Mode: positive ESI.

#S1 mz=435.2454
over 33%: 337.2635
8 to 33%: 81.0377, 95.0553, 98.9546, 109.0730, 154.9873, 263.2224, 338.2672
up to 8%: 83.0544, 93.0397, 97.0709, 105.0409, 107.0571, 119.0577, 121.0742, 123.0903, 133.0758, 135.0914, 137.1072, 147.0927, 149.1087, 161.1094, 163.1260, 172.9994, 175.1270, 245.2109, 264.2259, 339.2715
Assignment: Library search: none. No confident formula. Fragments with one fitting formula: 135.0914 C8H11N2+, 133.0758 C8H9N2+. Retention time: 301 s.

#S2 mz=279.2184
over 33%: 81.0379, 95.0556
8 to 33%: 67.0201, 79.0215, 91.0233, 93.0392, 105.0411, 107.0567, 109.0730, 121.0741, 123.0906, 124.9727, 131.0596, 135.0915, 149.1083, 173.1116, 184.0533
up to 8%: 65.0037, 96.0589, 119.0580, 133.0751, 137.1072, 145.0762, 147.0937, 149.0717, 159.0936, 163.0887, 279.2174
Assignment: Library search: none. No confident formula. Fragments with one fitting formula: 137.1072 C8H13N2+, 135.0915 C8H11N2+. Retention time: 302 s.

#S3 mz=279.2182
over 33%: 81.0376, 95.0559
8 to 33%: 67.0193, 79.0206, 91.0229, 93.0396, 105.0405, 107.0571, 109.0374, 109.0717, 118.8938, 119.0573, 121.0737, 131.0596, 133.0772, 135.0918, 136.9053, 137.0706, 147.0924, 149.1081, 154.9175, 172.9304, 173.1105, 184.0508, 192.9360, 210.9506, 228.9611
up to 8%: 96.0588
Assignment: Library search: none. No confident formula. Fragments with one fitting formula: 135.0918 C8H11N2+. Retention time: 305 s.

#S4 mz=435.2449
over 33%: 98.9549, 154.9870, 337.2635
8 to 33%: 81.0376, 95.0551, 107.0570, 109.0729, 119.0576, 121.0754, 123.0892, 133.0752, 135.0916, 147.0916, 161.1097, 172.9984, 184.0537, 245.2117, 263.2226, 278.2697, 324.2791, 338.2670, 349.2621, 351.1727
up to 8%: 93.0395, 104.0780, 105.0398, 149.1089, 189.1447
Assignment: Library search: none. No confident formula. Fragments with one fitting formula: 147.0916 C9H11N2+, 135.0916 C8H11N2+, 133.0752 C8H9N2+, 121.0754 C7H9N2+. Retention time: 306 s.

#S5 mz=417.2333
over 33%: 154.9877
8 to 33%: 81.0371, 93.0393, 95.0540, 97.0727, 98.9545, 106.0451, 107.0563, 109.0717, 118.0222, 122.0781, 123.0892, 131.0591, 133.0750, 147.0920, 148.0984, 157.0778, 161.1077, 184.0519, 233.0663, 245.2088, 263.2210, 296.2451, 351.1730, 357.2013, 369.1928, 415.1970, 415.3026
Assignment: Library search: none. No confident formula. Fragments with one fitting formula: 161.1077 C10H13N2+, 147.0920 C9H11N2+. Retention time: 307 s.

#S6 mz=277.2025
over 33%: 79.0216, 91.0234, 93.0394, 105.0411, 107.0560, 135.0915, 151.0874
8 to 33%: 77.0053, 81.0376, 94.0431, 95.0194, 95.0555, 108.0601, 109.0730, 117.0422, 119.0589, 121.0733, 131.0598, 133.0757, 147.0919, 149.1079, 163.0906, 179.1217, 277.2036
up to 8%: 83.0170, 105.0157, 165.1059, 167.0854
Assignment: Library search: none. No confident formula. Fragments with one fitting formula: 147.0919 C9H11N2+, 135.0915 C8H11N2+, 133.0757 C8H9N2+, 131.0598 C8H7N2+. Retention time: 310 s.

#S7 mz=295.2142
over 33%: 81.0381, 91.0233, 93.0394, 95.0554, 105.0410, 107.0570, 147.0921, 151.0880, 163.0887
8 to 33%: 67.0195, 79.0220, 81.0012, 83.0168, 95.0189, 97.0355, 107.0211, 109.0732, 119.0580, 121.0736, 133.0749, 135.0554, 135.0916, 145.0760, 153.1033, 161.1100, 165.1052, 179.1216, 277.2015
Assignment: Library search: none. No confident formula. Fragments with one fitting formula: 147.0921 C9H11N2+, 145.0760 C9H9N2+, 135.0916 C8H11N2+. Retention time: 311 s.

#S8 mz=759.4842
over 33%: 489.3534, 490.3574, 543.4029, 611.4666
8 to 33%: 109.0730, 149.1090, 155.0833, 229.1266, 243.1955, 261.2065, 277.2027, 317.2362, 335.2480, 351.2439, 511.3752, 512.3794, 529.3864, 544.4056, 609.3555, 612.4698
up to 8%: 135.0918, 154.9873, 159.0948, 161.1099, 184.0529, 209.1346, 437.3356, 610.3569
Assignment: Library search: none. No confident formula. Fragments with one fitting formula: 135.0918 C8H11N2+. Retention time: 317 s.

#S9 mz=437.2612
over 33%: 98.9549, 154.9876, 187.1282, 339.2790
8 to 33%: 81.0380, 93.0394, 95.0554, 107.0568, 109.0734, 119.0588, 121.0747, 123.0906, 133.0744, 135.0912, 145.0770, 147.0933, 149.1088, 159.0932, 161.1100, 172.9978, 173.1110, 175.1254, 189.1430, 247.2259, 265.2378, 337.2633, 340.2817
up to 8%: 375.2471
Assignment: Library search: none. No confident formula. Fragments with one fitting formula: 135.0912 C8H11N2+. Retention time: 325 s.

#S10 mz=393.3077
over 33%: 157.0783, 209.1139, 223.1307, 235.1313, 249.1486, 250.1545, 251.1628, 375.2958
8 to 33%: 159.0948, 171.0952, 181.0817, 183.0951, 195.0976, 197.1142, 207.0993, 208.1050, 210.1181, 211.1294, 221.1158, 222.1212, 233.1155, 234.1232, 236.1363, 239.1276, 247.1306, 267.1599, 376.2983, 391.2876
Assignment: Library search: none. No confident formula. Mass differences fit H2O to 375.2958. Retention time: 327 s.

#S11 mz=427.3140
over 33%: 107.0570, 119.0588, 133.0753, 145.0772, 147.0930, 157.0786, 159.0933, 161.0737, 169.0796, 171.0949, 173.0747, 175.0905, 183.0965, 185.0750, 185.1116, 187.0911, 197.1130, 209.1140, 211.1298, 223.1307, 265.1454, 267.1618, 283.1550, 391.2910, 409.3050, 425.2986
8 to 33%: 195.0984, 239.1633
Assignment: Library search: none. No confident formula. Mass differences fit 2 H2O to 391.2910. Fragments with one fitting formula: 133.0753 C8H9N2+. Retention time: 331 s.

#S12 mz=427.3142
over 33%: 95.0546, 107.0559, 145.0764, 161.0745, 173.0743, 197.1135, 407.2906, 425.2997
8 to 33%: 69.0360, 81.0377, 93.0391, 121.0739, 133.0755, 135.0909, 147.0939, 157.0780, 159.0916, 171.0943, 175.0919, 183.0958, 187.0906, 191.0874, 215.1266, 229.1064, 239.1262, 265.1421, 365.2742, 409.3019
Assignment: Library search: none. No confident formula. Mass differences fit H2O to 409.3019. Fragments with one fitting formula: 159.0916 C10H11N2+, 145.0764 C9H9N2+, 135.0909 C8H11N2+, 133.0755 C8H9N2+. Possible markers: 159.0916 (tryptophan immonium). Retention time: 332 s.

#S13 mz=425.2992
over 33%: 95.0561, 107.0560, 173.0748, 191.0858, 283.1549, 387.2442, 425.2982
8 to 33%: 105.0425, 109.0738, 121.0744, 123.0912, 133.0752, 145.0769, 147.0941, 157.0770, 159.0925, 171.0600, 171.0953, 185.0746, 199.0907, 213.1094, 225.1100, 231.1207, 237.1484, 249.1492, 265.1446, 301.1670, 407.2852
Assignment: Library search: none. No confident formula. Fragments with one fitting formula: 133.0752 C8H9N2+, 123.0912 C7H11N2+. Retention time: 334 s.

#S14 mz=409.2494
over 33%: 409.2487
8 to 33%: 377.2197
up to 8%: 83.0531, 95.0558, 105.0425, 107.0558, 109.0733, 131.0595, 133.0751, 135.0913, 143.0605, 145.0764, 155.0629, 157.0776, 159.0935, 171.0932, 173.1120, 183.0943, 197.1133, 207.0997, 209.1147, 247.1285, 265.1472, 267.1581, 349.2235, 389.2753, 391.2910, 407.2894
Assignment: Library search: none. No confident formula. Fragments with one fitting formula: 145.0764 C9H9N2+, 143.0605 C9H7N2+, 135.0913 C8H11N2+. Retention time: 335 s.

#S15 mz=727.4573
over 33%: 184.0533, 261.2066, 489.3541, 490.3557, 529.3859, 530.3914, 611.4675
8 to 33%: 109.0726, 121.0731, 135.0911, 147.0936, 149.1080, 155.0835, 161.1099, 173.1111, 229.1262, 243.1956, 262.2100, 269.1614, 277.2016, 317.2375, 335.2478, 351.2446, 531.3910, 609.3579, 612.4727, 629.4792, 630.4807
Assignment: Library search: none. No confident formula. Mass differences fit H3PO4 to 629.4792. Fragments with one fitting formula: 135.0911 C8H11N2+. Retention time: 335 s.

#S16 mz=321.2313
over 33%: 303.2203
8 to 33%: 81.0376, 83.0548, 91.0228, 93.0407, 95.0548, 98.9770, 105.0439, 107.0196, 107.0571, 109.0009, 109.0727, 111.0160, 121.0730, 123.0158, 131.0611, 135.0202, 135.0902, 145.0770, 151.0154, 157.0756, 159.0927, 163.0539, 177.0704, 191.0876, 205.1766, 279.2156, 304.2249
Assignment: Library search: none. No confident formula. Mass differences fit H2O to 303.2203. Fragments with one fitting formula: 157.0756 C10H9N2+, 105.0439 C6H5N2+. Retention time: 344 s.

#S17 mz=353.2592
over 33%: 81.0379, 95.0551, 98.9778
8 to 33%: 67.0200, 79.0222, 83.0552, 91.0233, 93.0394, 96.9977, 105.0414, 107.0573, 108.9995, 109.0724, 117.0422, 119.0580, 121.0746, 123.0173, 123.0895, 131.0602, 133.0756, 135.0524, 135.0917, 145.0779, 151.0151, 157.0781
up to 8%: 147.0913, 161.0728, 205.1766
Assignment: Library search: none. No confident formula. Fragments with one fitting formula: 147.0913 C9H11N2+, 135.0917 C8H11N2+, 133.0756 C8H9N2+, 131.0602 C8H7N2+. Retention time: 348 s.

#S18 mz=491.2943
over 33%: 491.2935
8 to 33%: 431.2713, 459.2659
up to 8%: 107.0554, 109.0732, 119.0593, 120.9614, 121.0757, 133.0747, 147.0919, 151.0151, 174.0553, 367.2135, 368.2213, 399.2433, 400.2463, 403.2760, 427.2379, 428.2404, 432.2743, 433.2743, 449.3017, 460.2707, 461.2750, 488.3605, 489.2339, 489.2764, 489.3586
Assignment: Tentative composition C29H44ClO4+. Estimated probability 0.51. Retention time: 350 s.
Peaks:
m/z 399.2433 C26H36ClO+
m/z 427.2379 C27H36ClO2+
m/z 431.2713 C27H40ClO2+
m/z 459.2659 C28H40ClO3+
m/z 491.2935 C29H44ClO4+ (precursor)

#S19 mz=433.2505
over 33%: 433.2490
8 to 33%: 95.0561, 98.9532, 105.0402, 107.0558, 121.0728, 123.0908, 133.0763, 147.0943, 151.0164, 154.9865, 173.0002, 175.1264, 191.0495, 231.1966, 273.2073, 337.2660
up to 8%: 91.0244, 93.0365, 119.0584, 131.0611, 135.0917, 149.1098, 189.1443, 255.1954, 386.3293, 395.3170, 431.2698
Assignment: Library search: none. No confident formula. Fragments with one fitting formula: 135.0917 C8H11N2+, 133.0763 C8H9N2+, 123.0908 C7H11N2+. Retention time: 350 s.

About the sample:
Organism or sample type: Amanita pantherinoides
Acquired on: impact HD
Study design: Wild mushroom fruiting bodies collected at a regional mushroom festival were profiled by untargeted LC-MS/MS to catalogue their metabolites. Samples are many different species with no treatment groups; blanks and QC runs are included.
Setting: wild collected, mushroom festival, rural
Material: mushroom fruiting body tissue
Extract: methanol
Study: Mount Pisgah Mushrooms 2019 Samples
